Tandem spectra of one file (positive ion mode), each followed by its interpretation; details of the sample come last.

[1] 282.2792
strong (>30%): 282.279 [C18H36NO+ precursor] 97.101 [C7H13+] 83.086 [C6H11+] 247.242 [C18H31+] 95.086 [C7H11+] 265.253 [C18H33O+]
medium (5-30%): 135.117 [C10H15+] 121.101 [C9H13+] 81.070 [C6H9+] 149.133 [C11H17+] 111.117 [C8H15+] 109.101 [C8H13+] 114.091 [C6H12NO+] 107.086 [C8H11+]
Call: Tentatively the lipid FA 18:1 amide (C18H35NO, [M+H]+). Confidence 0.64. Eluted at 9 s.

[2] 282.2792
strong (>30%): 282.279 [C18H36NO+ precursor] 97.101 [C7H13+] 247.243 [C18H31+] 83.086 [C6H11+] 95.086 [C7H11+] 135.117 [C10H15+] 265.253 [C18H33O+]
medium (5-30%): 81.070 [C6H9+] 121.101 [C9H13+] 149.133 [C11H17+] 107.086 [C8H11+] 114.092 [C6H12NO+] 109.101 [C8H13+] 111.117 [C8H15+]
Call: Tentatively the lipid FA 18:1 amide (C18H35NO, [M+H]+). Confidence 0.64. Eluted at 20 s.

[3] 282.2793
strong (>30%): 282.280 [C18H36NO+ precursor] 83.086 [C6H11+] 97.101 [C7H13+] 247.242 [C18H31+] 95.086 [C7H11+] 81.070 [C6H9+]
medium (5-30%): 265.253 [C18H33O+] 135.117 [C10H15+] 121.101 [C9H13+] 111.117 [C8H15+] 109.101 [C8H13+] 149.133 [C11H17+] 97.065 [C6H9O+] 114.092 [C6H12NO+]
Call: Tentatively the lipid FA 18:1 amide (C18H35NO, [M+H]+). Confidence 0.64. Eluted at 25 s.

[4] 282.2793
strong (>30%): 282.279 [C18H36NO+ precursor] 83.086 [C6H11+] 97.101 [C7H13+] 247.242 [C18H31+] 95.086 [C7H11+] 265.253 [C18H33O+]
medium (5-30%): 135.117 [C10H15+] 81.070 [C6H9+] 121.101 [C9H13+] 114.091 [C6H12NO+] 111.081 [C7H11O+] 111.117 [C8H15+] 93.070 [C7H9+] 109.102 [C8H13+]
Call: Tentatively the lipid FA 18:1 amide (C18H35NO, [M+H]+). Confidence 0.64. Eluted at 30 s.

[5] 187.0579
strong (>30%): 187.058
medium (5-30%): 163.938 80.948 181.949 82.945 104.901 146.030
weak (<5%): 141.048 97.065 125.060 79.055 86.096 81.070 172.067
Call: Best ion formula, uncertain: C6H12NaO5+. A better scan would help confirm this. Eluted at 40 s.

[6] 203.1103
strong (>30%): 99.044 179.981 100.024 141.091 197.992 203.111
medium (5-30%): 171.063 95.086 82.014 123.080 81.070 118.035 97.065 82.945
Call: Best ion formula, uncertain: C10H19O2S+. A better scan would help confirm this. Eluted at 41 s.

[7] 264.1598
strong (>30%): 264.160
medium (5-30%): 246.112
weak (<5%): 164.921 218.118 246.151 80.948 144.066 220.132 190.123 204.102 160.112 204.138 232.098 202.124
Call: The ion is C15H22NO3+. Eluted at 44 s.

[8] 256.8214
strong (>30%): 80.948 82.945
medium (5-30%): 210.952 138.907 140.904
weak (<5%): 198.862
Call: Likely inorganic or metal-containing ion. Confidence 0.80. Eluted at 45 s.

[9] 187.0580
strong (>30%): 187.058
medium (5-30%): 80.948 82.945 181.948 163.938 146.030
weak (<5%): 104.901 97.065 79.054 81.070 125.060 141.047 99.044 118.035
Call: Best ion formula, uncertain: C6H12NaO5+. Eluted at 46 s.

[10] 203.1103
strong (>30%): 99.044 [C5H7O2+] 141.091 [C8H13O2+] 179.981 203.109 [C10H19O2S+ precursor]
medium (5-30%): 100.024 197.992 95.086 [C7H11+] 123.080 [C8H11O+] 97.065 [C6H9O+] 81.070 [C6H9+] 82.014 118.035
weak (<5%): 99.081 [C6H11O+]
Call: Best ion formula, uncertain: C10H19O2S+. A better scan would help confirm this. Confidence 0.89. Eluted at 48 s.

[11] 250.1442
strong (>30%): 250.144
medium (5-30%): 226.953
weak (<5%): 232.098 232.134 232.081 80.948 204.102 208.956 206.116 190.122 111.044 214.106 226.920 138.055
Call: Best ion formula, uncertain: C14H20NO3+. Eluted at 48 s.

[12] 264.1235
strong (>30%): 264.124 [C14H18NO4+ precursor]
medium (5-30%): 80.948 101.060 [C5H9O2+] 246.113 [C14H16NO3+]
weak (<5%): 144.066 [C6H10NO3+] 246.150 218.116 212.937 204.103 [C12H14NO2+] 125.060 [C7H9O2+] 164.921 220.134 [C13H18NO2+] 240.931 111.044 [C6H7O2+]
Call: C14H18NO4+; most likely C14H17NO4 as [M+H]+. No structure assigned. Confidence 0.76. Eluted at 49 s.

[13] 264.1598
strong (>30%): 264.160 [C15H22NO3+ precursor]
medium (5-30%): 101.060 [C5H9O2+]
weak (<5%): 80.948 246.112 240.932 218.117 [C13H16NO2+] 212.936 144.066 [C6H10NO3+] 246.150 111.044 [C6H7O2+] 247.114 204.101 [C12H14NO2+] 129.055 [C6H9O3+] 125.060 [C7H9O2+]
Call: C15H22NO3+; most likely C15H21NO3 as [M+H]+. No structure assigned. Confidence 0.90. Eluted at 50 s.

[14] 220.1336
strong (>30%): 220.133 [C13H18NO2+ precursor]
medium (5-30%): 142.087 [C7H12NO2+] 99.044 [C5H7O2+] 202.107 128.071 [C6H10NO2+]
weak (<5%): 110.060 [C6H8NO+] 111.044 [C6H7O2+] 125.060 [C7H9O2+] 124.076 [C7H10NO+] 184.097 170.082 202.123 [C13H16NO+] 83.049 [C5H7O+] 113.060 [C6H9O2+]
Call: C13H18NO2+; most likely C13H17NO2 as [M+H]+. No structure assigned. Confidence 0.78. Eluted at 50 s.

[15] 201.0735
strong (>30%): 201.073 [C7H14NaO5+ precursor] 101.060 [C5H9O2+] 111.044 [C6H7O2+] 129.055 [C6H9O3+]
medium (5-30%): 80.948 82.945 147.065 [C6H11O4+] 83.049 [C5H7O+] 131.974 111.023 128.144 95.086 95.049 [C6H7O+] 121.008
Call: C7H14NaO5+; most likely C7H14O5 as [M+Na]+. No structure assigned. A better scan would help confirm this. Confidence 0.73. Eluted at 50 s.

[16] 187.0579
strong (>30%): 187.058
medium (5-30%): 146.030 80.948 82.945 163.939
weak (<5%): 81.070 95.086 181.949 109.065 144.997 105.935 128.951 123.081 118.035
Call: Best ion formula, uncertain: C6H12NaO5+. A better scan would help confirm this. Eluted at 52 s.

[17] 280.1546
strong (>30%): 280.156 [C15H22NO4+ precursor]
weak (<5%): 262.108 234.110 248.113 257.060 98.060 [C5H8NO+] 263.104 126.055 [C6H8NO2+] 230.103 85.029 [C4H5O2+] 111.044 [C6H7O2+] 262.130 218.118 [C13H16NO2+] 216.103 [C13H14NO2+]
Call: Best ion formula, uncertain: C15H22NO4+. Confidence 0.85. Eluted at 57 s.

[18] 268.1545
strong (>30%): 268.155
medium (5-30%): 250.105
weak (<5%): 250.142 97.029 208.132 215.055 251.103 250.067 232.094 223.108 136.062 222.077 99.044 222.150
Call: C14H22NO4+; most likely C14H21NO4 as [M+H]+. No structure assigned. Eluted at 60 s.

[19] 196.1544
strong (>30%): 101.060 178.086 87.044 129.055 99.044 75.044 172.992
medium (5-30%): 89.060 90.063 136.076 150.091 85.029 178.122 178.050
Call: Best ion formula, uncertain: C8H22NO4+. Eluted at 60 s.

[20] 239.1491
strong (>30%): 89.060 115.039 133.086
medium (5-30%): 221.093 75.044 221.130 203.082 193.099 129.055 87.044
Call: Tentative formulas, best first: C10H23O6+ (score 0.72, explains 71%). Top candidate: [M+H]+ of C10H22O6. Under C10H23O6+: fragment formulas: 133.086 C6H13O3+, 129.055 C6H9O3+, 115.039 C5H7O3+, 89.060 C4H9O2+, 87.044 C4H7O2+, 75.044 C3H7O2+. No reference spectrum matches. Eluted at 63 s.

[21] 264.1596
strong (>30%): 264.160 [C15H22NO3+ precursor]
medium (5-30%): 144.066 [C6H10NO3+] 246.112
weak (<5%): 218.118 [C13H16NO2+] 101.060 [C5H9O2+] 246.153 204.102 [C12H14NO2+] 247.113 190.071 111.044 [C6H7O2+] 129.055 [C6H9O3+] 126.055 [C6H8NO2+] 202.123 [C13H16NO+] 220.131
Call: Best ion formula, uncertain: C15H22NO3+. Confidence 0.76. Eluted at 64 s.

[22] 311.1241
strong (>30%): 311.126 [C14H19N2O6+ precursor] 293.113 [C14H17N2O5+]
medium (5-30%): 275.103 [C14H15N2O4+] 265.120 247.109 [C13H15N2O3+] 293.152 294.100 249.124 [C13H17N2O3+] 231.114 248.090
weak (<5%): 276.086 [C14H14NO5+] 293.079 136.076 [C8H10NO+] 267.133 [C13H19N2O4+]
Call: C14H19N2O6+; most likely C14H18N2O6 as [M+H]+. No structure assigned. Confidence 0.87. Eluted at 64 s.

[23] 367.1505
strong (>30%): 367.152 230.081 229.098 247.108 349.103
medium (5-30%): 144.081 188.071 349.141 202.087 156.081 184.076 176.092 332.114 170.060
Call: Precursor loses H2O to 349.141, H2O + NH3 to 332.114. Tentative formulas, best first: C17H23N2O7+ (score 0.92, explains 81%). Top candidate: [M+H]+ of C17H22N2O7. Under C17H23N2O7+: fragment formulas: 349.141 C17H21N2O6+, 247.108 C13H15N2O3+, 230.081 C13H12NO3+, 229.098 C13H13N2O2+, 202.087 C12H12NO2+, 188.071 C11H10NO2+, 184.076 C12H10NO+, 176.092 C7H14NO4+, 170.060 C11H8NO+, 156.081 C11H10N+, 144.081 C10H10N+. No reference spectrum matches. Eluted at 64 s.

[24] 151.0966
strong (>30%): 89.060 [C4H9O2+ (piece *CCOCCO)]
medium (5-30%): 128.019 100.024 105.003
Call: Likely Triethylene glycol, OCCOCCOCCO (C6H14O4, [M+H]+). Confidence 0.80. Eluted at 65 s.
Chance of each structure for C6H14O4 [M+H]+: 0.80 Triethylene glycol, OCCOCCOCCO; 0.20 something else

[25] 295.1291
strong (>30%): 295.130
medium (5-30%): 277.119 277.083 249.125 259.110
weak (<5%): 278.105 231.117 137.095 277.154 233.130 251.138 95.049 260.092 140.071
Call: The ion is C14H19N2O5+. Eluted at 68 s.

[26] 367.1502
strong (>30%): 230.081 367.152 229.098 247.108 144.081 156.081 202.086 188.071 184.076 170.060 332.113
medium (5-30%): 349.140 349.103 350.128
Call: Precursor loses H2O to 349.140, H2O + NH3 to 332.113. Tentative formulas, best first: C17H23N2O7+ (score 0.91, explains 88%). Top candidate: [M+H]+ of C17H22N2O7. Under C17H23N2O7+: assigned ions: 349.140 C17H21N2O6+, 332.113 C17H18NO6+, 247.108 C13H15N2O3+, 230.081 C13H12NO3+, 229.098 C13H13N2O2+, 202.086 C12H12NO2+, 188.071 C11H10NO2+, 184.076 C12H10NO+, 170.060 C11H8NO+, 156.081 C11H10N+, 144.081 C10H10N+. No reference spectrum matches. Eluted at 70 s.

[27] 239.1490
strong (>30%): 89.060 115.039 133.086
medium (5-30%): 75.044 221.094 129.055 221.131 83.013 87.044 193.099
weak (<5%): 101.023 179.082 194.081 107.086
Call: Tentative formulas, best first: C10H23O6+ (score 0.72, explains 72%). Top candidate: [M+H]+ of C10H22O6. Under C10H23O6+: main product ions: 133.086 C6H13O3+, 129.055 C6H9O3+, 115.039 C5H7O3+, 107.086 C8H11+, 101.023 C4H5O3+, 89.060 C4H9O2+, 87.044 C4H7O2+, 83.013 C4H3O2+, 75.044 C3H7O2+. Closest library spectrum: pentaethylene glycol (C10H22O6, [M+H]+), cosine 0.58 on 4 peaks; too weak to name it. Eluted at 72 s.

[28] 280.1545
strong (>30%): 280.155 [C15H22NO4+ precursor]
medium (5-30%): 262.105
weak (<5%): 262.146 263.103 111.044 [C6H7O2+] 220.133 [C13H18NO2+] 227.090 216.103 [C13H14NO2+] 234.114 220.097 [C12H14NO3+] 262.072 244.098 218.118 [C13H16NO2+] 216.139 [C14H18NO+]
Call: Best ion formula, uncertain: C15H22NO4+. Confidence 0.89. Eluted at 73 s.

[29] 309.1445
strong (>30%): 309.146 [C15H21N2O5+ precursor]
medium (5-30%): 291.098 291.134 [C15H19N2O4+] 144.066 [C6H10NO3+] 124.112 [C8H14N+] 273.087 264.107 263.103 [C13H15N2O4+] 190.071 [C7H12NO5+]
weak (<5%): 292.083 292.123 245.096 247.108 [C13H15N2O3+] 214.072 [C9H12NO5+]
Call: The ion is C15H21N2O5+. A better scan would help confirm this. Confidence 0.95. Eluted at 75 s.

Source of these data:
Source given for the study: environmental samples
Acquired on: Q Exactive
Study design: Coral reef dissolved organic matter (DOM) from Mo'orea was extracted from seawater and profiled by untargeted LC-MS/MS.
Method: Q Exactive LC-MS/MS, PPL extract
Setting: coral reef, Mo'orea
Material: seawater DOM (PPL extract)
Project: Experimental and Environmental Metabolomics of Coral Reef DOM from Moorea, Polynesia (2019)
